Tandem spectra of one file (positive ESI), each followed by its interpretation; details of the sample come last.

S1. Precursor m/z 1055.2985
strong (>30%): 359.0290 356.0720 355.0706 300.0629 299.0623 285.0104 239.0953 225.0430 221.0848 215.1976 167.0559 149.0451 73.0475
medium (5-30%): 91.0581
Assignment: No confident match or formula. Eluted at 830 s.

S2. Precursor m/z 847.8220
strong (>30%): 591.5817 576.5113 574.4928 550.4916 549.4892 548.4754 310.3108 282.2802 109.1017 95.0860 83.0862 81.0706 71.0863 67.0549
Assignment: Fragments with one fitting formula: 109.1017 C8H13+, 95.0860 C7H11+, 83.0862 C6H11+, 81.0706 C6H9+, 71.0863 C5H11+, 67.0549 C5H7+. The spectrum may be mixed. Eluted at 870 s.

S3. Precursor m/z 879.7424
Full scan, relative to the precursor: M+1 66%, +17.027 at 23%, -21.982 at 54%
strong (>30%): 879.7420 [precursor]
medium (5-30%): 623.4992 601.5194 595.4698 [C37H64NaO4+] 573.4879 95.0863 [C7H11+] 81.0708 [C6H9+] 71.0862 [C5H11+]
weak (<5%): 579.5378 123.1171 [C9H15+] 109.1017 [C8H13+] 85.1017 [C6H13+] 83.0861 [C6H11+] 67.0548 [C5H7+]
Assignment: Ion C55H100NaO6+, likely [M+Na]+ of C55H100O6; structure open. Likely class: Glycerolipids. A better scan would help confirm this. Eluted at 901 s.

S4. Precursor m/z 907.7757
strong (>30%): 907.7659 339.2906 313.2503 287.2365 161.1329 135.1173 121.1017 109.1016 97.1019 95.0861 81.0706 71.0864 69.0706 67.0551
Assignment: Fragments with one fitting formula: 161.1329 C12H17+, 135.1173 C10H15+, 121.1017 C9H13+, 109.1016 C8H13+, 97.1019 C7H13+, 95.0861 C7H11+, 81.0706 C6H9+, 71.0864 C5H11+, 69.0706 C5H9+, 67.0551 C5H7+. The spectrum may be mixed. Eluted at 883 s.

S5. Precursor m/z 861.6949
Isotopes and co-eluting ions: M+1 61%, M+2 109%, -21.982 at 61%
strong (>30%): 861.6954 [precursor]
medium (5-30%): 621.4811 583.4733 579.4380 [C36H60NaO4+] 121.1018 [C9H13+] 95.0862 [C7H11+] 81.0705 [C6H9+] 67.0550 [C5H7+]
weak (<5%): 619.4711 [C39H64NaO4+] 581.4557 [C36H62NaO4+] 561.4904 109.1017 [C8H13+] 83.0861 [C6H11+] 69.0705 [C5H9+]
Assignment: Ion C54H94NaO6+, likely [M+Na]+ of C54H94O6; structure open. Likely class: Glycerolipids. Eluted at 842 s.

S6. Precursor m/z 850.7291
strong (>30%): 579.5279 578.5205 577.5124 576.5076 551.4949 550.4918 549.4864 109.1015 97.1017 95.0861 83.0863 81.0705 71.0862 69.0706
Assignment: Fragments with one fitting formula: 109.1015 C8H13+, 97.1017 C7H13+, 95.0861 C7H11+, 83.0863 C6H11+, 81.0705 C6H9+, 71.0862 C5H11+, 69.0706 C5H9+. The spectrum may be mixed. Eluted at 890 s.

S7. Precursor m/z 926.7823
strong (>30%): 74.0608 [C3H8NO+]
medium (5-30%): 670.4911 646.4909 598.4900 95.0859 [C7H11+] 81.0704 [C6H9+] 67.0549 [C5H7+]
weak (<5%): 597.4860 576.5084 351.2300 109.1013 [C8H13+] 100.1128 [C6H14N+] 71.0861 [C5H11+] 69.0706
Assignment: Ion formula probably C58H104NO7+. This ion alone may not settle the call. The spectrum may be mixed. Eluted at 855 s.

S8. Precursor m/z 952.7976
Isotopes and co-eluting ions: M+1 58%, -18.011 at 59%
strong (>30%): 74.0608 [C3H8NO+]
medium (5-30%): 100.1129 [C6H14N+] 95.0863 [C7H11+] 81.0707 [C6H9+]
weak (<5%): 702.6423 672.5023 670.4897 624.5079 109.1017 105.0704 83.0861 [C6H11+] 74.0973 69.0708 67.0551
Assignment: Ion formula probably C60H106NO7+. This ion alone may not settle the call. Eluted at 854 s.

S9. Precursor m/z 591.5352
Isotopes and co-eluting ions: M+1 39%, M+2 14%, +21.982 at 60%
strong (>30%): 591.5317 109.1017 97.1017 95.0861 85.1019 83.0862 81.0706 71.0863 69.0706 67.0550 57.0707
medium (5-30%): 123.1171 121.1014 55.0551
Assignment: Fragments with one fitting formula: 123.1171 C9H15+, 121.1014 C9H13+, 109.1017 C8H13+, 97.1017 C7H13+, 95.0861 C7H11+, 85.1019 C6H13+, 83.0862 C6H11+, 81.0706 C6H9+, 71.0863 C5H11+, 69.0706 C5H9+, 67.0550 C5H7+, 57.0707 C4H9+, 55.0551 C4H7+. Eluted at 890 s.

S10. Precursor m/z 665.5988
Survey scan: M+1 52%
strong (>30%): 384.3264 [C26H42NO+] 105.0703 [C8H9+]
medium (5-30%): 647.6459 497.2702 401.3531 [C26H45N2O+] 383.3990 381.3842 [C24H49N2O+] 367.2993 [C26H39O+] 355.3001 [C25H39O+] 145.1014 [C11H13+] 131.0857 [C10H11+] 117.0703 [C9H9+] 100.1128 [C6H14N+] 95.0861 [C7H11+]
Assignment: Ion formula probably C44H77N2O2+. Eluted at 907 s.
Possible structures for C44H76N2O2 [M+H]+ (probability): CCCCCCCCC=CCCCCCCCC(=O)NCc1cccc(CNC(=O)CCCCCCCC=CCCCCCCCC)c1 (8%); CCCCCCCCC=CCCCCCCCC(=O)NCc1ccc(CNC(=O)CCCCCCCC=CCCCCCCCC)cc1 (5%); not listed (87%)

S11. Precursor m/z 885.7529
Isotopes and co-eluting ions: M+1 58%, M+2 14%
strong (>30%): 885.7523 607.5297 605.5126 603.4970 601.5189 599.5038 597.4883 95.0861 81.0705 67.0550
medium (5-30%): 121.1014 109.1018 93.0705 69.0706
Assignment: Fragments with one fitting formula: 121.1014 C9H13+, 109.1018 C8H13+, 95.0861 C7H11+, 93.0705 C7H9+, 81.0705 C6H9+, 69.0706 C5H9+, 67.0550 C5H7+. Eluted at 853 s.

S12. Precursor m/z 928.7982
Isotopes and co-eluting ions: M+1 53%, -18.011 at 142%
strong (>30%): 74.0608 [C3H8NO+]
weak (<5%): 701.9585 109.1016 95.0863 83.0863 74.0973
Assignment: Ion formula probably C58H106NO7+. This ion alone may not settle the call. Eluted at 874 s.

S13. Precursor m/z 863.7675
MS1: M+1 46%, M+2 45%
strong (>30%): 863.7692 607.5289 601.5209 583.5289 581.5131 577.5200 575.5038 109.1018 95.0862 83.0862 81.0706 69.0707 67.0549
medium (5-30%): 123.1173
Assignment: Fragments with one fitting formula: 123.1173 C9H15+, 109.1018 C8H13+, 95.0862 C7H11+, 83.0862 C6H11+, 81.0706 C6H9+, 69.0707 C5H9+, 67.0549 C5H7+. Eluted at 893 s.

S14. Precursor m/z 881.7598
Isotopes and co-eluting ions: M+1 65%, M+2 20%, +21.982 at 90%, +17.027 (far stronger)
strong (>30%): 881.7609 [precursor] 599.5040 [C39H67O4+] 525.4680 [C36H61O2+] 339.2908 [C21H39O3+] 261.2216 [C18H29O+] 135.1171 [C10H15+] 121.1016 [C9H13+] 109.1017 [C8H13+] 97.1018 [C7H13+] 95.0861 [C7H11+] 83.0862 [C6H11+] 81.0705 [C6H9+] 69.0706 [C5H9+] 67.0550 [C5H7+]
Assignment: Ion formula probably C57H101O6+. Eluted at 873 s.

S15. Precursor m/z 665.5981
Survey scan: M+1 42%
strong (>30%): 384.3268 [C26H42NO+] 105.0704 [C8H9+]
medium (5-30%): 647.6449 497.2731 401.3528 [C26H45N2O+] 383.4000 [C24H51N2O+] 381.3856 [C24H49N2O+] 367.3001 [C26H39O+] 355.2996 [C25H39O+] 159.1169 [C12H15+] 145.1012 [C11H13+] 131.0859 [C10H11+] 117.0703 [C9H9+] 100.1128 [C6H14N+]
Assignment: Ion formula probably C44H77N2O2+. Eluted at 822 s.
Possible structures for C44H76N2O2 [M+H]+ (probability): CCCCCCCCC=CCCCCCCCC(=O)NCc1cccc(CNC(=O)CCCCCCCC=CCCCCCCCC)c1 (8%); CCCCCCCCC=CCCCCCCCC(=O)NCc1ccc(CNC(=O)CCCCCCCC=CCCCCCCCC)cc1 (5%); not listed (87%)

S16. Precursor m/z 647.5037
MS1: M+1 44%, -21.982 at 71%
strong (>30%): 647.5087 [precursor] 131.0857 [C10H11+] 119.0860 [C9H11+] 109.1017 [C8H13+] 107.0861 [C8H11+] 105.0705 [C8H9+] 95.0861 [C7H11+] 93.0705 [C7H9+] 91.0549 [C7H7+] 81.0706 [C6H9+] 79.0549 [C6H7+] 67.0550 [C5H7+]
medium (5-30%): 133.1016 [C10H13+] 117.0703 [C9H9+]
Assignment: Ion C43H67O4+, likely [M+H-H2O]+ of C43H68O5; structure open. Eluted at 855 s.

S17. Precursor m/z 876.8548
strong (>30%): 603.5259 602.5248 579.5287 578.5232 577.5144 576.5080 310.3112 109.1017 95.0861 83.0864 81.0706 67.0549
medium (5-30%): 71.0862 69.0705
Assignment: Fragments with one fitting formula: 109.1017 C8H13+, 95.0861 C7H11+, 83.0864 C6H11+, 81.0706 C6H9+, 71.0862 C5H11+, 69.0705 C5H9+, 67.0549 C5H7+. The spectrum may be mixed. Eluted at 894 s.

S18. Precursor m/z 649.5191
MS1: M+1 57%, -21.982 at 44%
strong (>30%): 649.5212 [precursor] 121.1016 [C9H13+] 119.0860 [C9H11+] 109.1017 [C8H13+] 105.0702 [C8H9+] 95.0861 [C7H11+] 93.0705 [C7H9+] 91.0548 [C7H7+] 83.0862 [C6H11+] 81.0705 [C6H9+] 79.0549 [C6H7+] 69.0705 [C5H9+] 67.0550 [C5H7+] 55.0550 [C4H7+]
Assignment: Ion C43H69O4+, likely [M+H-H2O]+ of C43H70O5; structure open. Likely class: Glycerolipids. Eluted at 854 s.

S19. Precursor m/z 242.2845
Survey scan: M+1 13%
strong (>30%): 242.2845 [precursor]
weak (<5%): 186.2220 [C12H28N+] 184.2063 [C12H26N+] 142.1594 [C9H20N+]
Assignment: Likely Tetrabutylammonium, CCCC[N+](CCCC)(CCCC)CCCC or a close isomer (C16H36N, [M]+). Likely class: Organonitrogen compounds. Eluted at 909 s.
Possible structures for C16H36N [M]+ (probability): Tetrabutylammonium, CCCC[N+](CCCC)(CCCC)CCCC (48%); not listed (52%)

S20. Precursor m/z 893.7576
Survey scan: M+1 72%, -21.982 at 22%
strong (>30%): 893.7578 [precursor]
medium (5-30%): 623.5017 [C39H68NaO4+] 611.5014 [C38H68NaO4+] 589.5238 [C38H69O4+] 95.0859 [C7H11+] 81.0705 [C6H9+] 74.0607
weak (<5%): 613.5203 123.1173 [C9H15+] 121.1016 [C9H13+] 109.1014 [C8H13+] 97.1018 [C7H13+] 83.0863 [C6H11+] 69.0706 [C5H9+]
Assignment: Ion formula C56H102NaO6+; adduct and structure open. Likely class: Glycerolipids. Eluted at 902 s.

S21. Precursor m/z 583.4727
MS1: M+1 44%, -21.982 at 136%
strong (>30%): 583.4727 [precursor] 135.1173 [C10H15+] 121.1017 [C9H13+] 109.1016 [C8H13+] 107.0861 [C8H11+] 95.0861 [C7H11+] 93.0705 [C7H9+] 81.0706 [C6H9+] 79.0550 [C6H7+] 67.0550 [C5H7+]
medium (5-30%): 133.1015 [C10H13+] 123.1174 [C9H15+] 119.0861 [C9H11+] 69.0706 [C5H9+]
Assignment: Ion formula probably C38H63O4+. Eluted at 843 s.

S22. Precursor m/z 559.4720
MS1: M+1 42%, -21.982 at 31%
strong (>30%): 559.4728 [precursor] 121.1016 [C9H13+] 109.1017 [C8H13+] 107.0860 [C8H11+] 95.0861 [C7H11+] 93.0704 [C7H9+] 85.1019 [C6H13+] 83.0862 [C6H11+] 81.0705 [C6H9+] 79.0549 [C6H7+] 71.0863 [C5H11+] 69.0706 [C5H9+] 67.0549 [C5H7+] 57.0706 [C4H9+]
Assignment: Ion formula probably C36H63O4+. Eluted at 857 s.

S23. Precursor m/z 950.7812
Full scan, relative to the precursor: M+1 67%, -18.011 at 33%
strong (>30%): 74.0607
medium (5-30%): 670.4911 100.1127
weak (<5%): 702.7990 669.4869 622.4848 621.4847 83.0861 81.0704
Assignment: Fragments with one fitting formula: 100.1127 C6H14N+, 74.0607 C3H8NO+. Eluted at 834 s.

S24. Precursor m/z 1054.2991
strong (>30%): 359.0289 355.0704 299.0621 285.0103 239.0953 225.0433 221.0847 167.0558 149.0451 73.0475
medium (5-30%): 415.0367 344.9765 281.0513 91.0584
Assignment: Unknown. Eluted at 907 s.

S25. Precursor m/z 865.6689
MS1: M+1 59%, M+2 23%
strong (>30%): 701.7760 261.2215 [C18H29O+] 161.1331 [C12H17+] 147.1167 [C11H15+] 135.1175 [C10H15+] 123.1177 [C9H15+] 121.1011 [C9H13+] 119.0863 [C9H11+] 109.1015 [C8H13+] 95.0859 [C7H11+] 93.0705 [C7H9+] 81.0709 [C6H9+] 69.0706 [C5H9+] 60.9308
Assignment: Ion formula probably C53H94KO6+. Eluted at 851 s.

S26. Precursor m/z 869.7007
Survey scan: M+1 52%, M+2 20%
strong (>30%): 215.1115 215.0873 81.0705 [C6H9+]
medium (5-30%): 821.4695 261.2221 [C18H29O+] 123.1173 [C9H15+] 109.1019 [C8H13+] 97.1020 [C7H13+] 95.0863 [C7H11+] 83.0863 [C6H11+] 71.0864 [C5H11+] 69.0706 [C5H9+] 67.0550 [C5H7+] 60.9178
Assignment: Ion formula C53H98KO6+; adduct and structure open. Likely class: Glycerolipids. This ion alone may not settle the call. Eluted at 895 s.

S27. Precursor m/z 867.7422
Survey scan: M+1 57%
strong (>30%): 867.7419 [precursor]
medium (5-30%): 611.5046 [C38H68NaO4+] 585.4875 563.5026 [C34H68NaO4+] 215.9801 109.1018 [C8H13+] 95.0861 [C7H11+] 83.0861 [C6H11+] 81.0705 [C6H9+] 74.0606
weak (<5%): 597.4858 [C37H66NaO4+] 97.1016 [C7H13+] 69.0706 [C5H9+] 67.0549 [C5H7+]
Assignment: Ion formula probably C54H100NaO6+. Eluted at 902 s.

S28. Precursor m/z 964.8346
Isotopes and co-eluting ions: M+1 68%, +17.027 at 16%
strong (>30%): 646.6331 [C46H80N+] 645.5962 [C46H77O+] 619.5667 [C40H75O4+] 382.3922 381.3857 123.1170 [C9H15+] 121.1014 [C9H13+] 109.1015 [C8H13+] 97.1018 [C7H13+] 95.0861 [C7H11+] 83.0861 [C6H11+] 81.0706 [C6H9+] 69.0706 [C5H9+] 67.0549 [C5H7+]
Assignment: Ion formula probably C62H110NO6+. Eluted at 907 s.

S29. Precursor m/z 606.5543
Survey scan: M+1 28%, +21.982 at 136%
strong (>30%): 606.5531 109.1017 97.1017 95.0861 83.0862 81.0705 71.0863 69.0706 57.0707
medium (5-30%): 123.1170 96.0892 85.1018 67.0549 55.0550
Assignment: Ion formula probably C39H73O4+. Eluted at 895 s.

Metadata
Organism: Danio rerio
MS platform: Thermo Q Exactive HF-X Orbitrap
Material: muscle
Time: 4 weeks
Method: reversed phase C18, positive/negative switching, lipidomics
Genotype: tango2 mutant
Sample: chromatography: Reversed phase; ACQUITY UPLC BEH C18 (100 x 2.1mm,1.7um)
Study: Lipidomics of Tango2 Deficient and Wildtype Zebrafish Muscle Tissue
